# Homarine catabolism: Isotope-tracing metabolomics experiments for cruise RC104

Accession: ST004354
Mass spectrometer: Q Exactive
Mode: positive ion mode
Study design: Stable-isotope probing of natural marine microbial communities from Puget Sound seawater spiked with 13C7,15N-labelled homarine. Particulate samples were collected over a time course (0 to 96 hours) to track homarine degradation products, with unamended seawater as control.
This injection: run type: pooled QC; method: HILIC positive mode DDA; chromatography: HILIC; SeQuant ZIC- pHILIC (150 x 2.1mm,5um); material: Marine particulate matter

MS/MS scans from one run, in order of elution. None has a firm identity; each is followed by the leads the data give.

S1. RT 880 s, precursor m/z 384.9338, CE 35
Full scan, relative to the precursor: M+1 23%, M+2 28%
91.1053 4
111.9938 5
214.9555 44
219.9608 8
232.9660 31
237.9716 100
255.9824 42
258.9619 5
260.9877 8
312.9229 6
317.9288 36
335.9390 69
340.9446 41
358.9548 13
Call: Likely inorganic or metal-containing ion. Confidence 0.80.

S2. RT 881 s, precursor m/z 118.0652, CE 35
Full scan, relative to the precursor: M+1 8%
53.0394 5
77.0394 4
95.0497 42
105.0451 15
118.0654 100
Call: Ion formula probably C8H8N+.

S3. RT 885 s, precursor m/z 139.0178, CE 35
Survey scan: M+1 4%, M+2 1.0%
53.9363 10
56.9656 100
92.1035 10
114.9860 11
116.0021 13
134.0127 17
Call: Reads as calcium adduct ion (CaC4H7N2O+). Confidence 0.59.

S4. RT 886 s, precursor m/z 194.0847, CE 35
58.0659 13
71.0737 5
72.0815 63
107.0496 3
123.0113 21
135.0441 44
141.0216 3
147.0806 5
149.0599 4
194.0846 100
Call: Ion formula probably C7H16NO3S+. Confidence 0.77.
Peak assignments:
- 194.0846: precursor
- 123.0113: C3H7O3S+ (C4H9N lost)
- 107.0496: C7H7O+ (H9NO2S lost)
- 72.0815: C4H10N+ (C3H6O3S lost)
- 58.0659: C3H8N+ (C4H8O3S lost)

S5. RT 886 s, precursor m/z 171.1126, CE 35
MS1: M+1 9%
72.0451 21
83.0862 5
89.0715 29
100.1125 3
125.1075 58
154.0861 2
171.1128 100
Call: Likely formula C8H14N2O2 ([M+H]+, ion C8H15N2O2+). Likely class: Carboxylic acids and derivatives. Confidence 0.83.
Peak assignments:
- 171.1128: precursor
- 154.0861: C8H12NO2+ (NH3 lost)
- 125.1075: C7H13N2+ (CH2O2 lost)
- 100.1125: C6H14N+ (C2HNO2 lost)
- 89.0715: C3H9N2O+ (C5H6O lost)
- 83.0862: C6H11+ (C2H4N2O2 lost)
- 72.0451: C3H6NO+ (C5H9NO lost)

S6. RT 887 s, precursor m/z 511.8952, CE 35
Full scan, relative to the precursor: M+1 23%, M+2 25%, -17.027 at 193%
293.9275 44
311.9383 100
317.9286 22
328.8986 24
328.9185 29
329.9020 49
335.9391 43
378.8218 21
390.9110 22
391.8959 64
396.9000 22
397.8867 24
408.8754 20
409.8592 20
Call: Likely inorganic or metal-containing ion. Confidence 0.65.

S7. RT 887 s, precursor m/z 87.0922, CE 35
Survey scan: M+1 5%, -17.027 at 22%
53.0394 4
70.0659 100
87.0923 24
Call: Likely formula C4H10N2 ([M+H]+, ion C4H11N2+). Confidence 0.87.
Peak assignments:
- 87.0923: precursor
- 70.0659: C4H8N+ (NH3 lost)

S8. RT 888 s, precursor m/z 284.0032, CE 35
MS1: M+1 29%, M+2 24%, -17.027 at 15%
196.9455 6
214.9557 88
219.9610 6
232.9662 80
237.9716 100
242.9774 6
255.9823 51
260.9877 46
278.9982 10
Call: Likely inorganic or metal-containing ion. Confidence 0.80.

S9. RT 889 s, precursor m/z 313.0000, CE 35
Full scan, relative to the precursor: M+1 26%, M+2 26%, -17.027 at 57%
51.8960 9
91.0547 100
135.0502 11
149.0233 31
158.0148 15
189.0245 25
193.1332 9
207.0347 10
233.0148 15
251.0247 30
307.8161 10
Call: Low-mass fragments fit 149.0233 C8H5O3+, 91.0547 C7H7+. Possible markers: 149.0233 (phthalate), 91.0547 (benzyl or tropylium). No formula scored well. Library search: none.

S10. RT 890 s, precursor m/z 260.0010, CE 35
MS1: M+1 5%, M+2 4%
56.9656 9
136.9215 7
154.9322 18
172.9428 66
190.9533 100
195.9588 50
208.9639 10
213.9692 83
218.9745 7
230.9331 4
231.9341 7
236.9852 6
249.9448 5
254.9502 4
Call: Likely inorganic or metal-containing ion. Confidence 0.80.

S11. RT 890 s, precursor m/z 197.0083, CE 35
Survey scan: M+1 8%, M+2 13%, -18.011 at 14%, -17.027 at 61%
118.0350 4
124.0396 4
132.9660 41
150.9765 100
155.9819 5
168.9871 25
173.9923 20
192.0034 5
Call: Likely inorganic or metal-containing ion. Confidence 0.80.

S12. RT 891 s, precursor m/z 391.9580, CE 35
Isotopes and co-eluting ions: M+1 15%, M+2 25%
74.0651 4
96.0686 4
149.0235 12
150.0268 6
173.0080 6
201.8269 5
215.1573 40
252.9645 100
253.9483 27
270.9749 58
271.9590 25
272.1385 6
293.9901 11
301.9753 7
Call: Likely inorganic or metal-containing ion. Confidence 0.80.

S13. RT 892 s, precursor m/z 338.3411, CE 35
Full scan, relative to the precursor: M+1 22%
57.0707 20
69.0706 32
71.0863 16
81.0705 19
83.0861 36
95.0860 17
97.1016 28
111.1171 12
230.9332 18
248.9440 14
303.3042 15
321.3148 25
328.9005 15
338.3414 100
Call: Likely formula C22H43NO ([M+H]+, ion C22H44NO+). Likely class: Fatty Acyls. Confidence 0.92.
Peak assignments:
- 338.3414: precursor
- 111.1171: C8H15+
- 97.1016: C7H13+
- 95.0860: C7H11+
- 83.0861: C6H11+
- 81.0705: C6H9+
- 71.0863: C5H11+
- 69.0706: C5H9+
- 57.0707: C4H9+

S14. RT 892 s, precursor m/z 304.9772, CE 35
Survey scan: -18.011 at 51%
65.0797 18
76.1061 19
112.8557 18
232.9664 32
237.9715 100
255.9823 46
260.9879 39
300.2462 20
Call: Likely inorganic or metal-containing ion. Confidence 0.65.

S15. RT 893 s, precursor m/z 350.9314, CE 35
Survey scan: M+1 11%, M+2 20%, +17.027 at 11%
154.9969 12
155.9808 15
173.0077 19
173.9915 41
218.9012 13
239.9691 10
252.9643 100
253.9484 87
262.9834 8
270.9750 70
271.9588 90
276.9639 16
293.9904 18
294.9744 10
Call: Likely inorganic or metal-containing ion. Confidence 0.80.

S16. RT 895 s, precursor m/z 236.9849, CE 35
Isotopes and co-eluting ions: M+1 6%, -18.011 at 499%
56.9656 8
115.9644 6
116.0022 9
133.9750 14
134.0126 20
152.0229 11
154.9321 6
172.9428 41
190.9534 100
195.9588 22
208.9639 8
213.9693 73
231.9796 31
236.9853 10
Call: Likely inorganic or metal-containing ion. Confidence 0.80.

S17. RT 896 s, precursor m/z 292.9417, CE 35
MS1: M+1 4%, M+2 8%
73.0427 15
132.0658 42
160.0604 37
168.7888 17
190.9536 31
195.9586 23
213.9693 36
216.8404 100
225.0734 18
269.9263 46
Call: Likely inorganic or metal-containing ion. Confidence 0.65.

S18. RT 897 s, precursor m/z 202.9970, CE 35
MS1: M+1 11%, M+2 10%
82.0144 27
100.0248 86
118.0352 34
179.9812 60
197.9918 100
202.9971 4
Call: Reads as magnesium adduct ion (MgC4H7N2O4S+). Confidence 0.50.

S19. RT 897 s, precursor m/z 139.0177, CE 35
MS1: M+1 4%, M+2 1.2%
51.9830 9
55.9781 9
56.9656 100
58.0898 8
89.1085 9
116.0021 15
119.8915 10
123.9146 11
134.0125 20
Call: Likely inorganic or metal-containing ion. Confidence 0.65.

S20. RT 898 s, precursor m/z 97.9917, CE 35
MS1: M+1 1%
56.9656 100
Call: Likely inorganic or metal-containing ion. This scan alone may not settle the call. Confidence 0.78.

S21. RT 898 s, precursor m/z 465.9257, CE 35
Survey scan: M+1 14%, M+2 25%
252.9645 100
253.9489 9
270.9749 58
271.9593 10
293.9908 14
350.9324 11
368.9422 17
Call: Likely inorganic or metal-containing ion. Confidence 0.80.

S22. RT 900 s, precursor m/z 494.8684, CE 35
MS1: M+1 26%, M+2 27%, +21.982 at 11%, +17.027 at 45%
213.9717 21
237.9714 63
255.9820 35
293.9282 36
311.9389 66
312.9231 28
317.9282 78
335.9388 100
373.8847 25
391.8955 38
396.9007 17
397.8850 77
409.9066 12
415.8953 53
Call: Likely inorganic or metal-containing ion. Confidence 0.80.

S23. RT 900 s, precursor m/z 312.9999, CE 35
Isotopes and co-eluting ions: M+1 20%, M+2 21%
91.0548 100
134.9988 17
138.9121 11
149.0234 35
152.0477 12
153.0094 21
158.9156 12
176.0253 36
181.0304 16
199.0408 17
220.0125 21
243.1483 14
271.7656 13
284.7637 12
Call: Low-mass fragments fit 149.0234 C8H5O3+, 91.0548 C7H7+. Possible markers: 149.0234 (phthalate), 91.0548 (benzyl or tropylium). No formula scored well. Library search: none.

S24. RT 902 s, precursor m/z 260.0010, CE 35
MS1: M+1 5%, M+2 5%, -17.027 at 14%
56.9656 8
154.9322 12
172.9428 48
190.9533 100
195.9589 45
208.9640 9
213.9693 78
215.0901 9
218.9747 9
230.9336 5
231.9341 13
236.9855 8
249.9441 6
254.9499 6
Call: Likely inorganic or metal-containing ion. Confidence 0.80.

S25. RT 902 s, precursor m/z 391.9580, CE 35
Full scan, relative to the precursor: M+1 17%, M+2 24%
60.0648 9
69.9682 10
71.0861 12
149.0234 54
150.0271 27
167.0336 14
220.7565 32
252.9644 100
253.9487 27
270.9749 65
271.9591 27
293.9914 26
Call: Likely inorganic or metal-containing ion. Confidence 0.80.

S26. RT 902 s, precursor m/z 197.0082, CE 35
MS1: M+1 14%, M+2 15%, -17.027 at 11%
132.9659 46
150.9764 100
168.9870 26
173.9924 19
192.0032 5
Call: Likely inorganic or metal-containing ion. Confidence 0.80.

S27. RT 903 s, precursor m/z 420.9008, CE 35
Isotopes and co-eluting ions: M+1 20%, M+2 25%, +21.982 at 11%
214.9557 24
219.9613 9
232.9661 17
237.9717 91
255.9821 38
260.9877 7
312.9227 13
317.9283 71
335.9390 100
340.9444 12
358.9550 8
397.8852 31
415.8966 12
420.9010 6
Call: Likely inorganic or metal-containing ion. Confidence 0.80.

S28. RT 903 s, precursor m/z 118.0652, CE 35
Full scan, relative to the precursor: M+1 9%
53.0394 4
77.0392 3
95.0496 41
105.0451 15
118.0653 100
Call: Ion formula probably C8H8N+.

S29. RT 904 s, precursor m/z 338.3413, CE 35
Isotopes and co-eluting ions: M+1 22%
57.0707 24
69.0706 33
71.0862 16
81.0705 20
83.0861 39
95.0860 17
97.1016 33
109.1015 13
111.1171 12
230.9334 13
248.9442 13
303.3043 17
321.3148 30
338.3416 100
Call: Probably FA 22:1 amide, C22H43NO, as [M+H]+. Confidence 0.84.
Peak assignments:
- 338.3416: precursor
- 111.1171: C8H15+
- 109.1015: C8H13+
- 97.1016: C7H13+
- 95.0860: C7H11+
- 83.0861: C6H11+
- 81.0705: C6H9+
- 71.0862: C5H11+
- 69.0706: C5H9+
- 57.0707: C4H9+
